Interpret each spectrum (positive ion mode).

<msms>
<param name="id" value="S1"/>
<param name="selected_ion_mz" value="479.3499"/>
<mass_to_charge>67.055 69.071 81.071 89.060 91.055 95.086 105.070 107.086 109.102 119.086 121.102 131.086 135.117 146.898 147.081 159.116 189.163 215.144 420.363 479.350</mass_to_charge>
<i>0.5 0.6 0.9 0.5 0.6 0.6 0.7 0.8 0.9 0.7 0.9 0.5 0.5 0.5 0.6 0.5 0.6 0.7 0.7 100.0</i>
<ion>"C5H7+" "C5H9+" "C6H9+" "" "C7H7+" "C7H11+" "C8H9+" "C8H11+" "C8H13+" "C9H11+" "C9H13+" "C10H11+" "C10H15+" "" "C10H11O+" "" "C14H21+" "C15H19O+" "" "C30H48NaO3+ (precursor)"</ion>
</msms>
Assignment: Best ion formula, uncertain: C30H48NaO3+. Energy setting: 27.5.
Structure candidates for C30H48O3 [M+Na]+, most likely first: Masticadienolic acid, CC(=CCCC(C)C1CCC2(C)C3=CCC4C(C)(C)C(O)CCC4(C)C3CCC12C)C(=O)O 0.06; CC(C)=CCCC(C)C1CC(O)C2(C=O)C3=C(CCC12C)C1(C)CCC(O)C(C)(C)C1CC3 0.05; not listed 0.89

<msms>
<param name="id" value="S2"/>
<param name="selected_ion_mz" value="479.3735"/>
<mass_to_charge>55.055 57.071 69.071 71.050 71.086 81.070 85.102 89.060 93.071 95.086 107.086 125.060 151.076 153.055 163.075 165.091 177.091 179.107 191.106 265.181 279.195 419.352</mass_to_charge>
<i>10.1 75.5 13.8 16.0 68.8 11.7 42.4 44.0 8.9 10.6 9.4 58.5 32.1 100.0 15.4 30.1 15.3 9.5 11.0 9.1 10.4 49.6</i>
<ion>"C4H7+" "C4H9+" "C5H9+" "C4H7O+" "C5H11+" "C6H9+" "C6H13+" "" "C7H9+" "C7H11+" "C8H11+" "C7H9O2+" "C9H11O2+" "C8H9O3+" "C10H11O2+" "C10H13O2+" "C11H13O2+" "C11H15O2+" "C12H15O2+" "C16H25O3+" "" "C27H47O3+ (loss of C2H4O2)"</ion>
</msms>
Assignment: Best ion formula, uncertain: C29H51O5+. Energy setting: 27.5.

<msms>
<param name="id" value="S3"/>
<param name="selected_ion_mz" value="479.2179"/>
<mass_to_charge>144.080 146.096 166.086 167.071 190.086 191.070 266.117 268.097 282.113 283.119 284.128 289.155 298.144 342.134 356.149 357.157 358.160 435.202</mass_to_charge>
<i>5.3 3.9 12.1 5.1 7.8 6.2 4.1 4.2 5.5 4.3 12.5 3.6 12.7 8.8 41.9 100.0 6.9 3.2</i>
<ion>"C10H10N+" "" "C9H12NO2+" "C9H11O3+" "C11H12NO2+" "C11H11O3+" "C17H16NO2+" "C16H14NO3+" "C17H16NO3+ (loss of C10H15NO3)" "C14H19O6+ (loss of C13H12N2)" "C17H18NO3+ (loss of C10H13NO3)" "" "C18H20NO3+ (loss of C9H11NO3)" "C19H20NO5+ (loss of C8H11NO)" "C20H22NO5+ (loss of C7H9NO)" "C20H23NO5+•" "" ""</ion>
</msms>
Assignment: Best ion formula, uncertain: C27H31N2O6+. Energy setting: 27.5.
Structure candidates, most likely first: COc1ccccc1NC(=O)C1=C(C)N=C2CCCC(=O)C2C1c1cc(OC)c(OC)c(OC)c1 as [M+H]+ 0.05; Antibiotic X 14885A, CC1CCC2(CCC(C)C(C(C)C(=O)c3ccc[nH]3)O2)OC1Cc1nc2c(C(=O)O)c(O)ccc2o1 as [M+H-H2O]+ 0.04; COc1ccccc1NC(=O)C1=C(C)NC2=CCCC(=O)C2C1c1cc(OC)c(OC)c(OC)c1 as [M+H]+ 0.03; not listed 0.88

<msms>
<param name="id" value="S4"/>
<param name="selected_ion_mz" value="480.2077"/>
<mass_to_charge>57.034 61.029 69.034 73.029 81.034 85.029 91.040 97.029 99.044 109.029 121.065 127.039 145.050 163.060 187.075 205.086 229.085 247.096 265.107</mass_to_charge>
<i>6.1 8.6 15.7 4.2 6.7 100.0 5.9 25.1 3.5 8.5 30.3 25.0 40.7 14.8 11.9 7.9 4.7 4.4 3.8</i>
<ion>"C3H5O+" "C2H5O2+" "C4H5O+" "C3H5O2+" "C5H5O+" "C4H5O2+" "C3H7O3+" "C5H5O2+" "" "C6H5O2+" "C8H9O+" "C6H7O3+" "C6H9O4+" "C6H11O5+" "C12H11O2+" "C12H13O3+" "" "C14H15O4+" ""</ion>
</msms>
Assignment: [M+NH4]+ of C20H30O12; a weak lead is OCC1OC(OCCc2ccc(OC3OC(CO)C(O)C(O)C3O)cc2)C(O)C(O)C1O or something close to it. Energy setting: 27.5.

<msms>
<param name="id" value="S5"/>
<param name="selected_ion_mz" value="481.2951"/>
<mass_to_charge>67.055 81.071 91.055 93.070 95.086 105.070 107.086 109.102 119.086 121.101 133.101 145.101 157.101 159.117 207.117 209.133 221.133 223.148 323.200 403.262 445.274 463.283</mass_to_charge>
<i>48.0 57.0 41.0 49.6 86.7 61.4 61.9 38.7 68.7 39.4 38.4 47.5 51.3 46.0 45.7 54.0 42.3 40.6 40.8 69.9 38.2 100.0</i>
<ion>"C5H7+" "C6H9+" "C7H7+" "C7H9+" "C7H11+" "C8H9+" "C8H11+" "C8H13+" "C9H11+" "C9H13+" "C10H13+" "C11H13+" "C12H13+" "C12H15+" "C16H15+" "C16H17+" "C17H17+" "C17H19+" "" "" "C30H37O3+ (loss of 2 H2O)" ""</ion>
</msms>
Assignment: The ion is C30H41O5+. Energy setting: 27.5.

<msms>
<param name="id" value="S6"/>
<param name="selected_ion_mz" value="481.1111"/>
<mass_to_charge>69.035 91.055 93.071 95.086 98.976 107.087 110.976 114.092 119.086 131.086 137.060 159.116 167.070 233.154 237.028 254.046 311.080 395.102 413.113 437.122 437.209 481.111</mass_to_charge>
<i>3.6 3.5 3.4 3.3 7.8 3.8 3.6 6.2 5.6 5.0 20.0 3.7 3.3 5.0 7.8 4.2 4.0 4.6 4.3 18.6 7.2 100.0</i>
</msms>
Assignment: Mass differences fit CO2 to 437.122. Low-mass fragments fit 131.086 C10H11+, 119.086 C9H11+, 114.092 C6H12NO+, 95.086 C7H11+, 91.055 C7H7+. Energy setting: 27.5.

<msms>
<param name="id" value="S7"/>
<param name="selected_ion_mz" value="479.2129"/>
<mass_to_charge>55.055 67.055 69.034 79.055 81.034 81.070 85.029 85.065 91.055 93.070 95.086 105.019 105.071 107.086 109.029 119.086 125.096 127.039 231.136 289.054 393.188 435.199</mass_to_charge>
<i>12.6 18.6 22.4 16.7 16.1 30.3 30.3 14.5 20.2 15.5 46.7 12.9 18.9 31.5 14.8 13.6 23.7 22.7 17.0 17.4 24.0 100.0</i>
<ion>"C4H7+" "C5H7+" "C4H5O+" "C6H7+" "C5H5O+" "C6H9+" "C4H5O2+" "C5H9O+" "C7H7+" "C7H9+" "C7H11+" "C3H5O4+" "C8H9+" "C8H11+" "C6H5O2+" "C9H11+" "C8H13O+" "C6H7O3+" "" "" "" ""</ion>
</msms>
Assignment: Ion C21H35O12+, likely [M+H]+ of C21H34O12; structure open. Energy setting: 27.5.

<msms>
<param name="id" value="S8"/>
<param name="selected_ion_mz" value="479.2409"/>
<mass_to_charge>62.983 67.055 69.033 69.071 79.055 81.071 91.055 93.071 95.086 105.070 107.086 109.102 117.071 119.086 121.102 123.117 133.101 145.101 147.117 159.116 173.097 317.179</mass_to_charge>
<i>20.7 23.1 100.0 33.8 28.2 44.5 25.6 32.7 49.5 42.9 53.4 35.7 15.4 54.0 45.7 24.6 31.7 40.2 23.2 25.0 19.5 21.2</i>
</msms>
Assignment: Low-mass fragments fit 147.117 C11H15+, 145.101 C11H13+, 133.101 C10H13+, 123.117 C9H15+, 121.102 C9H13+, 119.086 C9H11+, 109.102 C8H13+, 107.086 C8H11+, 105.070 C8H9+, 95.086 C7H11+, 81.071 C6H9+, 67.055 C5H7+. Energy setting: 27.5.

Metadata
Organism listed for the study: Platycodon grandiflorus
MS platform: Q Exactive
Dataset: Reference metabolome of Platycodon grandiflorus, several tissues, redundant spectra removed
